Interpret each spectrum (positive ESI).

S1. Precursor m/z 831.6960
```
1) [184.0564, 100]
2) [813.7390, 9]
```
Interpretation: Ion formula probably C47H96N2O7P+. A better scan would help confirm this. Elutes at 22.4 min.

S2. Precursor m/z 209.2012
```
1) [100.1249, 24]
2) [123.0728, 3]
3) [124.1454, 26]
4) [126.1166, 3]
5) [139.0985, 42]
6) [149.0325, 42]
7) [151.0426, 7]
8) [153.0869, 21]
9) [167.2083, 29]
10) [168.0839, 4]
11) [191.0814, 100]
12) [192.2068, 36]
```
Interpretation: The ion is C13H25N2+. A better scan would help confirm this. Elutes at 22.2 min.

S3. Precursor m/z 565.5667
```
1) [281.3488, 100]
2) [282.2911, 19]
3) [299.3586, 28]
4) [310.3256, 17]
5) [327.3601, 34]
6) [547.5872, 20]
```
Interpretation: The ion is C36H73N2O2+. A better scan would help confirm this. Much of the strong signal is not assigned to this ion. Elutes at 22.7 min.

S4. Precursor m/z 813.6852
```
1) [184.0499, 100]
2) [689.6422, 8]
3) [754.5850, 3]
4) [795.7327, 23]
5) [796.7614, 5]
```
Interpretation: A weak lead: SM 42:2;O2, C47H93N2O6P, [M+H]+. (p = 0.61). Elutes at 22.9 min.

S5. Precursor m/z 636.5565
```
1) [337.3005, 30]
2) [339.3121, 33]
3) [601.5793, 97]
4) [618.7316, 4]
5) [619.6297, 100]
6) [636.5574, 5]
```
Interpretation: Likely inorganic or metal-containing ion. (p = 0.80). Elutes at 22.3 min.

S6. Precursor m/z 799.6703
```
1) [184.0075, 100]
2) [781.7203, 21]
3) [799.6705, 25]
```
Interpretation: Likely the lipid SM 41:2;O2 (C46H91N2O6P, [M+H]+). A better scan would help confirm this. (p = 0.84). Elutes at 22.8 min.

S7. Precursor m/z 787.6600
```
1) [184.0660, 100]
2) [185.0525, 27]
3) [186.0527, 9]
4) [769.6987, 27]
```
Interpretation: Ion formula probably C45H90N2O6P+. What was isolated is the M+2 isotope of that ion. (p = 0.51). Elutes at 22.1 min.

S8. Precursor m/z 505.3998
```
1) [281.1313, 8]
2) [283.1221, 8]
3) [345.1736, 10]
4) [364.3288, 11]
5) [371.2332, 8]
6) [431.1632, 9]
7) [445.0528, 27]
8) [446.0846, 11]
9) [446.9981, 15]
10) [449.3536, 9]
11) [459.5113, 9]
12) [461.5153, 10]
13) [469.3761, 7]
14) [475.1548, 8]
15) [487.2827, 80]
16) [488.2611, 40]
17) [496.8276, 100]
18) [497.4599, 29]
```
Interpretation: Ion formula probably C30H53N2O4+. A better scan would help confirm this. Elutes at 22.4 min.

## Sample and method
MS platform: LTQ Velos ETD
Preparation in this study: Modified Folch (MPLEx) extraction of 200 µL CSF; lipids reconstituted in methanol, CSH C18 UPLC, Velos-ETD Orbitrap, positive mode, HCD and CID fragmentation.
Method: lipidomics LC-MS/MS positive mode
Run type: pooled QC
Dataset: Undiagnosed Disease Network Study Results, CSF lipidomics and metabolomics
